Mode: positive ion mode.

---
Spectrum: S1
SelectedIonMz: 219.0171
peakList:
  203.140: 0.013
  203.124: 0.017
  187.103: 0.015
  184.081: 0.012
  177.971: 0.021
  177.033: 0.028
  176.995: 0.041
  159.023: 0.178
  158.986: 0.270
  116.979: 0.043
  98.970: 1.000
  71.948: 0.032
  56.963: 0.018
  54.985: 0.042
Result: Likely inorganic or metal-containing ion. Eluted at 6 s.

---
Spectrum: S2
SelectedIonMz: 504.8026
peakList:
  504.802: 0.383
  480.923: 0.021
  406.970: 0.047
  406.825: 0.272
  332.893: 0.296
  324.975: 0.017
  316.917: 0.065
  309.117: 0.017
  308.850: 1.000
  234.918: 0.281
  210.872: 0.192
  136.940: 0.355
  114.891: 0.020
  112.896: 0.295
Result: Likely inorganic or metal-containing ion. Eluted at 24 s.

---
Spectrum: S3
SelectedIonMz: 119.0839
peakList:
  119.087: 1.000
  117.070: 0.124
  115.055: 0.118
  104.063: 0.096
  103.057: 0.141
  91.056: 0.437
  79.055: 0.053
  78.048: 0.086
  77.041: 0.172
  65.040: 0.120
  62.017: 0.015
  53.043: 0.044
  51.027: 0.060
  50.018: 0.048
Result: Unknown. Eluted at 40 s.

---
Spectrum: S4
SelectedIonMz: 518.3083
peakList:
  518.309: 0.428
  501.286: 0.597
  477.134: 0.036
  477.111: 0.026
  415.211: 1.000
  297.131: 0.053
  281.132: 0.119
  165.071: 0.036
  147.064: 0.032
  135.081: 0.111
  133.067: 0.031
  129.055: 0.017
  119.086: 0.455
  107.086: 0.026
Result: Ranked ion formulas (unconfirmed): C27H45NNaO7+ (81% of fragment height). By mass alone: 119.086 C9H11+. Eluted at 52 s.

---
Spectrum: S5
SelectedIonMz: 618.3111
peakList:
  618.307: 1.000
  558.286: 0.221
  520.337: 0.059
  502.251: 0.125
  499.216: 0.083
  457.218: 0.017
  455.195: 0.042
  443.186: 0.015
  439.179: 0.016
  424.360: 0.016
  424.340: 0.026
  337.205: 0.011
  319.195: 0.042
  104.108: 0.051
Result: Ranked ion formulas (unconfirmed): C33H48NO8S+ (89% of fragment height). Losses from the precursor: H3PO4 to 520.337. By mass alone: 104.108 C5H14NO+. Eluted at 80 s.

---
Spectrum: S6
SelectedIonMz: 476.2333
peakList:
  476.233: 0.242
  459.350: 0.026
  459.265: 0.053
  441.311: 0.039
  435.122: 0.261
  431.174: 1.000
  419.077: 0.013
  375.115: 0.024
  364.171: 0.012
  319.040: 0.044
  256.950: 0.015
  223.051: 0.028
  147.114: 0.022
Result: Ranked ion formulas (unconfirmed): C31H30N3O2+ (52% of fragment height). Losses from the precursor: C2H7N to 431.174. Eluted at 91 s.

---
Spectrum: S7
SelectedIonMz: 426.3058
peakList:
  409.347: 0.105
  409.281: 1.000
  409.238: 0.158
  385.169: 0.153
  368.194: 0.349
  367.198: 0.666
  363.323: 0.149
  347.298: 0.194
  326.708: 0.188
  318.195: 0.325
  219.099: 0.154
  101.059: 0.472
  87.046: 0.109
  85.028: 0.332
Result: Losses from the precursor: NH3 to 409.281. By mass alone: 85.028 C4H5O2+. Eluted at 99 s.

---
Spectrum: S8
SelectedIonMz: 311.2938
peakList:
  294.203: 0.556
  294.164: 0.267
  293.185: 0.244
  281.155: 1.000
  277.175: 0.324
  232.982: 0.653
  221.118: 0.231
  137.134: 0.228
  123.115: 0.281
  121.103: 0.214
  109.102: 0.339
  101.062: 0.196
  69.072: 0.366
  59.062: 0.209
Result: By mass alone: 109.102 C8H13+. Eluted at 109 s.

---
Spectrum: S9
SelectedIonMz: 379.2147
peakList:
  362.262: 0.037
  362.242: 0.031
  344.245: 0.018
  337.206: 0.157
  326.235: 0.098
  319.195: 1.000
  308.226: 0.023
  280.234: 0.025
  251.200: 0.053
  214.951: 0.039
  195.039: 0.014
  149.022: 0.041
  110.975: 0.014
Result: Ranked ion formulas (unconfirmed): C21H32ClN2O2+ (69% of fragment height). Losses from the precursor: C2H2O to 337.206, C2H4O2 to 319.195. Eluted at 122 s.

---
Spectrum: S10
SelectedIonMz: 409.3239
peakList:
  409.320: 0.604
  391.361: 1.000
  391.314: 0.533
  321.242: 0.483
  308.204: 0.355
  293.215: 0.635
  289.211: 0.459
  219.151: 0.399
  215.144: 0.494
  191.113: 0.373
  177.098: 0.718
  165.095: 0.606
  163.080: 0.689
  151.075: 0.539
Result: Losses from the precursor: H2O to 391.314. Eluted at 124 s.

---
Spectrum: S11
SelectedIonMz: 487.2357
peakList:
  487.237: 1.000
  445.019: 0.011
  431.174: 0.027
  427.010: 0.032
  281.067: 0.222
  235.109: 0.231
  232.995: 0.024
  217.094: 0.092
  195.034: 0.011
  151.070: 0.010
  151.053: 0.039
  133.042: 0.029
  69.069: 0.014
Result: Losses from the precursor: C4H8 to 431.174. By mass alone: 69.069 C5H9+. Eluted at 135 s.

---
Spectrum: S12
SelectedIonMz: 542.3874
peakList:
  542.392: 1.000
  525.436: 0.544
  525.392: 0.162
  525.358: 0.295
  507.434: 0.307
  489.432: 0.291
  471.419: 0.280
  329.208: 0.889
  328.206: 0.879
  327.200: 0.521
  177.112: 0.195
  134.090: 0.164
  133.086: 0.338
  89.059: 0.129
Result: Losses from the precursor: NH3 to 525.358. By mass alone: 89.059 C4H9O2+. Eluted at 144 s.

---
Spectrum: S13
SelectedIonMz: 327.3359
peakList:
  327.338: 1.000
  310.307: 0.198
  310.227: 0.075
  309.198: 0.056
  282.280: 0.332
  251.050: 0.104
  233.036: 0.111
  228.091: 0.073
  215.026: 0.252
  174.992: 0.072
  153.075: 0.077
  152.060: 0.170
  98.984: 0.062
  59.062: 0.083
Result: Losses from the precursor: C2H7N to 282.280. Eluted at 178 s.

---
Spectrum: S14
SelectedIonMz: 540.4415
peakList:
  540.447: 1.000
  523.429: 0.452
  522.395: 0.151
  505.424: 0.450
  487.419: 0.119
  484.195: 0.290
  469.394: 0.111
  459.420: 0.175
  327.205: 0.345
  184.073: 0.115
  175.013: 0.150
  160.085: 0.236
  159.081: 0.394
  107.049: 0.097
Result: Unknown. Eluted at 181 s.

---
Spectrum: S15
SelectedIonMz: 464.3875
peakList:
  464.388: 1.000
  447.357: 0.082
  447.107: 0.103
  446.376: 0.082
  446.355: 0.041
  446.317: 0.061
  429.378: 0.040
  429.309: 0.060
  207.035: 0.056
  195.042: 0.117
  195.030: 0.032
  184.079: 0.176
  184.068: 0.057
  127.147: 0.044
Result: Losses from the precursor: H2O to 446.376. By mass alone: 127.147 C9H19+. Eluted at 183 s.

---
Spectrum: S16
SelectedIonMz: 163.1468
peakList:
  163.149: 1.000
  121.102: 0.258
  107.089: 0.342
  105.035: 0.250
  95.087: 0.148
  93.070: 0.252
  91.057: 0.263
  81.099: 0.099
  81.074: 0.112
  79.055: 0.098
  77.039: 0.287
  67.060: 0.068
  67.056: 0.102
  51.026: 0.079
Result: Ion formula probably C12H19+. May be an in-source fragment. Eluted at 188 s.

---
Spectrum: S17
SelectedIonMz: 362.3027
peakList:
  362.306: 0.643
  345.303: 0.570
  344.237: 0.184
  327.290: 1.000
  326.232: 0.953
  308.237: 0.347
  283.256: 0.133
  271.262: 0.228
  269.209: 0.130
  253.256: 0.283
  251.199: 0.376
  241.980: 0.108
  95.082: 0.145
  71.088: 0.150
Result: No annotation. Eluted at 189 s.

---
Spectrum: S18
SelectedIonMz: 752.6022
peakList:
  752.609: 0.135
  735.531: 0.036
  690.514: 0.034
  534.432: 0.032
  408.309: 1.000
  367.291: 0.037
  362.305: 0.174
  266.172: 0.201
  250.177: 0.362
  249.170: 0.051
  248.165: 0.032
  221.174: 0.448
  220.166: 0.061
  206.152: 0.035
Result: Ranked ion formulas (unconfirmed): C44H82NO8+ (85% of fragment height). If right, neutral C44H81NO8, [M+H]+. If C44H82NO8+: assigned ions: 362.305 C23H40NO2+, 249.170 C12H25O5+, 221.174 C11H25O4+. Eluted at 202 s.

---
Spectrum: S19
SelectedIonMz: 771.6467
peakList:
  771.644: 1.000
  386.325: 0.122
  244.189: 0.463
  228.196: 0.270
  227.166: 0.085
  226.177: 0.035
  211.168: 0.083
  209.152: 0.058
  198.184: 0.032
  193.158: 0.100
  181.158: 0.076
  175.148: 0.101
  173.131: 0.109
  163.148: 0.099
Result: Unknown. Eluted at 203 s.

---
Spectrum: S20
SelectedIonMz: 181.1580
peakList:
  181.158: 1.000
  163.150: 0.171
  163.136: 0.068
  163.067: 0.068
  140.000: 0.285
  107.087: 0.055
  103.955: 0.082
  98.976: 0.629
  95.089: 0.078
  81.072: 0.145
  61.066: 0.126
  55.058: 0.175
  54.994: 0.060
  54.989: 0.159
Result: Ion formula probably C12H21O+. This ion alone may not settle the call. Much of the strong signal is not assigned to this ion. Eluted at 203 s.

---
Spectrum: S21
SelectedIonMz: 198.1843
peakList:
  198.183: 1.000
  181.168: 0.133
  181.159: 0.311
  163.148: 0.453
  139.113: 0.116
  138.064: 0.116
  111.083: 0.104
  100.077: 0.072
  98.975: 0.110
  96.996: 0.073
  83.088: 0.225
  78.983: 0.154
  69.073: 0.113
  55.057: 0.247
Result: Losses from the precursor: NH3 to 181.159, H2O + NH3 to 163.148. By mass alone: 100.077 C5H10NO+. Eluted at 203 s.

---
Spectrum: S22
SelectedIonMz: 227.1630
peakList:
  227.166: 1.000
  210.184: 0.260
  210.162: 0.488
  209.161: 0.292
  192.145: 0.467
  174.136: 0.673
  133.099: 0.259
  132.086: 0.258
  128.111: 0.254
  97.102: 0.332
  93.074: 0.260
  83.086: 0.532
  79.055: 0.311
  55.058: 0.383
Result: Ion formula probably C13H23O3+. This spectrum alone may not be enough to confirm it. Eluted at 204 s.

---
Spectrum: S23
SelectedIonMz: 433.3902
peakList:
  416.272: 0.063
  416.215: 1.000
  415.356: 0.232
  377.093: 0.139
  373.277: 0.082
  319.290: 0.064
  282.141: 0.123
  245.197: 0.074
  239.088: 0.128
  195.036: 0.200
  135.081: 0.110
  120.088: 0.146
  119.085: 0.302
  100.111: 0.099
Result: By mass alone: 119.085 C9H11+, 100.111 C6H14N+. Eluted at 207 s.

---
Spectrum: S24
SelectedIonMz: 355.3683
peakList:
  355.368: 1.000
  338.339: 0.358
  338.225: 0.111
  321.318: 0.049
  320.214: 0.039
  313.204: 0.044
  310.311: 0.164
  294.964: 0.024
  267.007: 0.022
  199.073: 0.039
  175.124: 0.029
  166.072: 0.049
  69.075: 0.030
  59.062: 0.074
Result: Ion formula probably C22H47N2O+. Eluted at 222 s.
Peak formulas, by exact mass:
  m/z 355.368 precursor
  m/z 338.339 C22H44NO+
  m/z 310.311 C20H40NO+

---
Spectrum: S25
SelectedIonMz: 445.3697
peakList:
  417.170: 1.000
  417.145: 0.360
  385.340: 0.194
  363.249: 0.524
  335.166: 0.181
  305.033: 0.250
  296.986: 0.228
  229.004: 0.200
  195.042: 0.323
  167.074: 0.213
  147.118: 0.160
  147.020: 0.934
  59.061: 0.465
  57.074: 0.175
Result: By mass alone: 147.118 C11H15+, 59.061 C2H7N2+. Eluted at 232 s.

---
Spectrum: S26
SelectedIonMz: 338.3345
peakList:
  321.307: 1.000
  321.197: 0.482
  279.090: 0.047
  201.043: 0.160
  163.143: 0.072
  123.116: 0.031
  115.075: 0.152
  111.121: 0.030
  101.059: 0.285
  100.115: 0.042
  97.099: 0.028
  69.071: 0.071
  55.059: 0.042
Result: Losses from the precursor: NH3 to 321.307. By mass alone: 69.071 C5H9+. Eluted at 236 s.

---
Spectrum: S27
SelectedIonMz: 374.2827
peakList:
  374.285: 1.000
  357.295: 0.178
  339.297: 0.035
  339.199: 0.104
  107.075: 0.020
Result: Ion formula probably C22H41KNO+. This ion alone may not settle the call. Eluted at 237 s.

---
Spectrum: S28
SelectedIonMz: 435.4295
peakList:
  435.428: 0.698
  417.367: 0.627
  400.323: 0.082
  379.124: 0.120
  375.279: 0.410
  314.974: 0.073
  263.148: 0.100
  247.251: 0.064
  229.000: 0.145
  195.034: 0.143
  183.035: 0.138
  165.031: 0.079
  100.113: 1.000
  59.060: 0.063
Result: By mass alone: 100.113 C6H14N+, 59.060 C2H7N2+. Eluted at 238 s.

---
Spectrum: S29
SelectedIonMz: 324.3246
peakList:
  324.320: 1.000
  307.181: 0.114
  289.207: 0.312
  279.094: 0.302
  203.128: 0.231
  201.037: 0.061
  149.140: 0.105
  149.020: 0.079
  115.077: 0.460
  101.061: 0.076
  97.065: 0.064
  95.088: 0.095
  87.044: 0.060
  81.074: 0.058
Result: By mass alone: 101.061 C5H9O2+, 87.044 C4H7O2+. Eluted at 249 s.

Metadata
Sample origin: Homo sapiens
Study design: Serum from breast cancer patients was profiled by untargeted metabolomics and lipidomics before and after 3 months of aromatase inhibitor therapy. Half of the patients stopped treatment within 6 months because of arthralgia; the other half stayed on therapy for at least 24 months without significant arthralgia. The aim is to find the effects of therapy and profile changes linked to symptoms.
This injection: material: serum; clinical group: no significant arthralgia, stayed on therapy; time: 3 months; method: positive mode; treatment: aromatase inhibitor therapy
Study: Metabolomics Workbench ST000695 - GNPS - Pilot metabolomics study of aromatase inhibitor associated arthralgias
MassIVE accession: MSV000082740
